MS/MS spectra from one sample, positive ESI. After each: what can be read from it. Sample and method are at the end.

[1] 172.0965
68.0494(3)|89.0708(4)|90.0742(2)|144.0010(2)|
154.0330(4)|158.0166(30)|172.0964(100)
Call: The ion is C8H14NO3+. Possibly formed in the source. Retention 10.8 min.

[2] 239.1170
119.0524(15)|144.0806(100) <C10H10N+>
Call: Likely formula C15H14N2O ([M+H]+, ion C15H15N2O+). Retention 11.4 min.

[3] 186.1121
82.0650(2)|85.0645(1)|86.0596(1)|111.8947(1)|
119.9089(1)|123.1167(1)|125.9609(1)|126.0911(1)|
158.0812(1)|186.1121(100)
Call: Likely formula C9H15NO3 ([M+H]+, ion C9H16NO3+). Retention 11.5 min.

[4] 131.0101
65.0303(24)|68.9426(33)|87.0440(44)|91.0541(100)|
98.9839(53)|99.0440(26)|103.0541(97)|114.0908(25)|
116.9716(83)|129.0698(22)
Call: Mass differences fit CH4O to 98.9839. No confident formula. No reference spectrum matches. Retention 12.0 min.

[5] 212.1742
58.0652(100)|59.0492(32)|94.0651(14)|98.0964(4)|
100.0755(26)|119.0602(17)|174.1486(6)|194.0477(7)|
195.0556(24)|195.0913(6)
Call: By mass alone: 94.0651 C6H8N+, 59.0492 C3H7O+, 58.0652 C3H8N+. No confident formula. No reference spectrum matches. Retention 12.0 min.

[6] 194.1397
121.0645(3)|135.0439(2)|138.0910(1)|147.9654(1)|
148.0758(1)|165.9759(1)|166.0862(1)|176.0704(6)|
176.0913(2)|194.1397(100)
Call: No confident formula. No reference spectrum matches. Retention 12.1 min.

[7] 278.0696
231.0745(6)|232.0648(4) <C10H10N5S+>|232.0824(9) <C10H10N5O2+>|260.0594(100) <C11H10N5OS+>|
263.0465(14) <C10H9N5O2S+•>|278.0700(17) <C11H12N5O2S+ (precursor)>
Call: Ion formula probably C11H12N5O2S+. Retention 12.1 min.

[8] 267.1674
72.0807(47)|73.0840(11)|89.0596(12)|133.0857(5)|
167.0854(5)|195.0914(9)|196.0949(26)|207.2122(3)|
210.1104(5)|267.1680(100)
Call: Tentatively Mirtazapine, CN1CCN2c3ncccc3Cc3ccccc3C2C1 (C17H19N3, [M+H]+). What was isolated is the M+1 isotope of that ion. Retention 12.3 min.

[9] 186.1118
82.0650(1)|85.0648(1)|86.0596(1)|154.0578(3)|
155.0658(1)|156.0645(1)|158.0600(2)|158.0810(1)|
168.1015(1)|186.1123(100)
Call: Likely formula C9H15NO3 ([M+H]+, ion C9H16NO3+). Retention 12.7 min.

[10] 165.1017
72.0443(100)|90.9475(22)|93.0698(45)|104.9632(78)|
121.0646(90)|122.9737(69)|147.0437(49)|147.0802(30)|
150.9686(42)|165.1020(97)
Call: Ion formula probably C9H13N2O+. A better scan would help confirm this. Retention 12.7 min.

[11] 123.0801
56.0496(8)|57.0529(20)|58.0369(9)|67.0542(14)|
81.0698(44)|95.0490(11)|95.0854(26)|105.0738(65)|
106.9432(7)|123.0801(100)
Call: Likely formula C8H10O ([M+H]+, ion C8H11O+). Retention 13.1 min.

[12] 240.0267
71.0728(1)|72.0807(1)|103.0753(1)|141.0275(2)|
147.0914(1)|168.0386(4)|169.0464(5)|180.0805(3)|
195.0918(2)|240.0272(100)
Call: By mass alone: 72.0807 C4H10N+. No confident formula. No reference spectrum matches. Retention 13.3 min.

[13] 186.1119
82.0650(2) <C5H8N+>|126.0911(24) <C7H12NO+>|186.1121(100) <C9H16NO3+ (precursor)>
Call: Likely formula C9H15NO3 ([M+H]+, ion C9H16NO3+). Retention 13.4 min.
Candidates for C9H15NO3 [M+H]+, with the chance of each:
methyl 3-hydroxy-1-azabicyclo[2.2.2]octane-3-carboxylate, COC(=O)C1(O)CN2CCC1CC2, p=0.29
2-(1-acetylpiperidin-4-yl)acetic acid, CC(=O)N1CCC(CC(=O)O)CC1, p=0.08
Bao gong teng A, CC(=O)OC1CC2NC1CCC2O, p=0.05
not listed, p=0.58

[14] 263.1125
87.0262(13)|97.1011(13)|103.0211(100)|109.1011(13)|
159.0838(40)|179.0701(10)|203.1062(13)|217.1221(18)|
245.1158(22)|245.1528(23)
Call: By mass alone: 97.1011 C7H13+. No confident formula. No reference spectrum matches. Retention 13.5 min.

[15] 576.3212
87.0440(24) <C4H7O2+>|89.0596(31) <C4H9O2+>|103.0389(100) <C4H7O3+>|103.0752(5) <C5H11O2+>|
113.0595(6) <C6H9O2+>|131.0701(9) <C6H11O3+>|133.0857(23) <C6H13O3+>|147.0650(9) <C6H11O4+>|
177.1117(5) <C8H17O4+>
Call: Likely formula C24H46O14 ([M+NH4]+, ion C24H50NO14+). Likely class: Carboxylic acids and derivatives. Retention 13.5 min.
Candidates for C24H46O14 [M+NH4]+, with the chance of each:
COC(=O)CCOCCOCCOCCOCCOCCOCCOCCOCCOCCOCC(=O)O, p=0.27
O=CCOCCOCCOCCOCCOCCOCCOCCOCCOCCOCCOCC(=O)O, p=0.14
CC(=O)OCCOCCOCCOCCOCCOCCOCCOCCOCCOCCOCC(=O)O, p=0.14
COC(=O)COCCOCCOCCOCCOCCOCCOCCOCCOCCOCC(=O)OC, p=0.04
not listed, p=0.41

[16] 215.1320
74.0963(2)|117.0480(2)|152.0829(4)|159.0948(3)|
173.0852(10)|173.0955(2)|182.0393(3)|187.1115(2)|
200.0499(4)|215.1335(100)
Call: Mass differences fit C3H6 to 173.0852. By mass alone: 74.0963 C4H12N+. No confident formula. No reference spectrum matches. Retention 13.5 min.

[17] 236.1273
86.0961(6) <C5H12N+>|107.0490(61) <C7H7O+>|112.0755(21) <C6H10NO+>|136.0753(7) <C8H10NO+>|
161.0955(6) <C11H13O+>|175.1116(13) <C12H15O+>|208.1534(9)|218.0452(66)|
218.1166(21) <C13H16NO2+>|236.1271(100) <C13H18NO3+ (precursor)>
Call: Likely formula C13H17NO3 ([M+H]+, ion C13H18NO3+). Retention 13.6 min.

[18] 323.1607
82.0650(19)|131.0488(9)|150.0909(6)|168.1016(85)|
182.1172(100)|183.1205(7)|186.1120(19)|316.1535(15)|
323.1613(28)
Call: By mass alone: 82.0650 C5H8N+. Ranked ion formulas (unconfirmed): C16H23N2O5+ (75% of fragment height). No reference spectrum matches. Retention 13.6 min.

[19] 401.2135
73.0283(4) <C3H5O2+>|80.0543(9)|87.0440(4) <C4H7O2+>|89.0596(43) <C4H9O2+>|
102.0675(6)|124.0806(4)|133.0857(26) <C6H13O3+>|177.1119(6) <C8H17O4+>|
178.0318(19)|401.2137(100) <C18H34NaO8+ (precursor)>
Call: Ion formula probably C18H34NaO8+. This ion alone may not settle the call. Retention 13.7 min.

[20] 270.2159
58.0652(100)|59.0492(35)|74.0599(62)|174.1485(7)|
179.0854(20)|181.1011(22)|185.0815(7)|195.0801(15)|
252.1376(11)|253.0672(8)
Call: By mass alone: 74.0599 C3H8NO+, 59.0492 C3H7O+, 58.0652 C3H8N+. No confident formula. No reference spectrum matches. Retention 13.7 min.

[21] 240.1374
59.0492(1) <C3H7O+>|60.0445(1) <C2H6NO+>|103.0753(2)|179.0852(16) <C14H11+>|
180.0805(1) <C13H10N+>|181.1008(18) <C14H13+>|184.0521(2)|206.8755(3)|
223.1329(1)|240.1376(100) <C16H18NO+ (precursor)>
Call: Ion formula probably C16H18NO+. Retention 13.8 min.

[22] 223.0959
137.0959(2) <C9H13O+>|149.0959(3) <C10H13O+>|159.1165(3)|163.1114(6)|
165.0908(3) <C10H13O2+>|177.1272(5)|205.0854(2) <C12H13O3+>|205.1220(9)|
208.0726(7) <C11H12O4+•>|223.0960(100) <C12H15O4+ (precursor)>
Call: Likely formula C12H14O4 ([M+H]+, ion C12H15O4+). Retention 13.9 min.
Candidates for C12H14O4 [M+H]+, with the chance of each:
8-hydroxy-6,7-dimethoxy-3,4-dihydro-2H-naphthalen-1-one, COc1cc2c(c(O)c1OC)C(=O)CCC2, p=0.08
8-hydroxy-5,7-dimethoxy-3,4-dihydro-2H-naphthalen-1-one, COc1cc(OC)c2c(c1O)C(=O)CCC2, p=0.03
not listed, p=0.89

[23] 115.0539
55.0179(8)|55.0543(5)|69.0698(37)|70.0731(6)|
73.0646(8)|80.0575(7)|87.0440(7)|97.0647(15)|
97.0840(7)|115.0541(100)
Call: No confident formula. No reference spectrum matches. Retention 13.9 min.

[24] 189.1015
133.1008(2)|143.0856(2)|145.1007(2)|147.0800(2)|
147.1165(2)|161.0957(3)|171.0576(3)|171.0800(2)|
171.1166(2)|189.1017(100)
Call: Ion formula probably C11H13N2O+. Retention 14.0 min.

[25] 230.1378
56.0496(8) <C3H6N+>|97.0647(100) <C6H9O+>|116.0704(46) <C5H10NO2+>|170.1173(7) <C9H16NO2+>|
194.1173(6) <C11H16NO2+>|198.0595(6)|202.1227(5)|212.1068(6)|
212.1276(11) <C11H18NO3+>|230.1390(4) <C11H20NO4+ (precursor)>
Call: Likely formula C11H19NO4 ([M+H]+, ion C11H20NO4+). Retention 14.0 min.

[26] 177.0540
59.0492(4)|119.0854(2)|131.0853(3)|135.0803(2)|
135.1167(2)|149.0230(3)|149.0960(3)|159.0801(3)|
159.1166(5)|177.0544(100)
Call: Ion formula probably C10H9O3+. The call may need more than this one scan. Retention 14.1 min.

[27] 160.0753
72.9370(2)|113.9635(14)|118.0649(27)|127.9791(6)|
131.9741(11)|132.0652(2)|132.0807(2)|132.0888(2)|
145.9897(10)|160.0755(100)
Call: Likely formula C10H9NO ([M+H]+, ion C10H10NO+). Retention 14.1 min.

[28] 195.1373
89.0596(100)|121.1009(20) <C9H13+>|133.0857(24)|135.1165(40) <C10H15+>|
137.0959(62) <C9H13O+>|149.1322(31) <C11H17+>|159.1166(40) <C12H15+>|177.0908(29)|
177.1270(72) <C12H17O+>|195.1375(63) <C12H19O2+ (precursor)>
Call: Likely formula C12H18O2 ([M+H]+, ion C12H19O2+). Retention 14.2 min.

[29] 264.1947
58.0652(100) <C3H8N+>|59.0492(17) <C3H7O+>|124.0757(10) <C7H10NO+>|126.0548(10) <C6H8NO2+>|
167.0701(17)|184.0966(27)|207.1066(10)|246.1564(7)|
247.1322(9)|264.1943(21) <C16H26NO2+ (precursor)>
Call: Likely formula C16H25NO2 ([M+H]+, ion C16H26NO2+). Retention 14.3 min.

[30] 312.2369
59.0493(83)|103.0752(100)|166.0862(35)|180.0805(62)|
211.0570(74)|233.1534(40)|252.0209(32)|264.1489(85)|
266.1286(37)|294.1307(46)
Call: Ion formula probably C14H34NO6+. This ion alone may not settle the call. Retention 14.4 min.

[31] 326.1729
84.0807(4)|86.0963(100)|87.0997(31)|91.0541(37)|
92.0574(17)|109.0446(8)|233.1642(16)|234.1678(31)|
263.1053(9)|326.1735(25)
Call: Tentatively Citalopram, CN(C)CCCC1(c2ccc(F)cc2)OCc2cc(C#N)ccc21 (C20H21FN2O, [M+H]+). What was isolated is the M+1 isotope of that ion. Retention 14.5 min.

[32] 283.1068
208.0753(11) <C14H10NO+>|223.1474(4)|225.0779(13) <C14H11NO2+•>|238.0856(34) <C15H12NO2+>|
239.0936(8)|240.1013(100) <C15H14NO2+>|251.1272(12)|265.1581(7)|
266.0529(18)|283.1071(63) <C16H15N2O3+ (precursor)>
Call: Likely formula C16H14N2O3 ([M+H]+, ion C16H15N2O3+). Retention 14.5 min.
Candidates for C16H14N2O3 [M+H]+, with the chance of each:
COc1ccc2c(c1)C=Cc1ccc(O)cc1N2C(N)=O (in silico), p=0.05
3-hydroxy-4-methoxybenzo[b][1]benzazepine-11-carboxamide, COc1c(O)ccc2c1C=Cc1ccccc1N2C(N)=O, p=0.05
3-hydroxy-2-methoxybenzo[b][1]benzazepine-11-carboxamide, COc1cc2c(cc1O)C=Cc1ccccc1N2C(N)=O, p=0.05
not listed, p=0.85

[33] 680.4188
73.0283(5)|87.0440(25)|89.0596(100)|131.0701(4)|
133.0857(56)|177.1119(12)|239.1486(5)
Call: By mass alone: 89.0596 C4H9O2+, 87.0440 C4H7O2+. Ranked ion formulas (unconfirmed): C33H62NO13+ (95% of fragment height). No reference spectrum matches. Retention 14.7 min.

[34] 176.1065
84.0442(3) <C4H6NO+>|91.0540(5) <C7H7+>|117.0697(10) <C9H9+>|117.9796(2)|
148.0754(2) <C9H10NO+>|148.0837(2)|158.0811(3)|158.0962(6) <C11H12N+>|
159.0800(4) <C11H11O+>|176.1067(100) <C11H14NO+ (precursor)>
Call: Ion formula probably C11H14NO+. This ion alone may not settle the call. Retention 14.9 min.

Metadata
Acquired on: Q Exactive HF
Study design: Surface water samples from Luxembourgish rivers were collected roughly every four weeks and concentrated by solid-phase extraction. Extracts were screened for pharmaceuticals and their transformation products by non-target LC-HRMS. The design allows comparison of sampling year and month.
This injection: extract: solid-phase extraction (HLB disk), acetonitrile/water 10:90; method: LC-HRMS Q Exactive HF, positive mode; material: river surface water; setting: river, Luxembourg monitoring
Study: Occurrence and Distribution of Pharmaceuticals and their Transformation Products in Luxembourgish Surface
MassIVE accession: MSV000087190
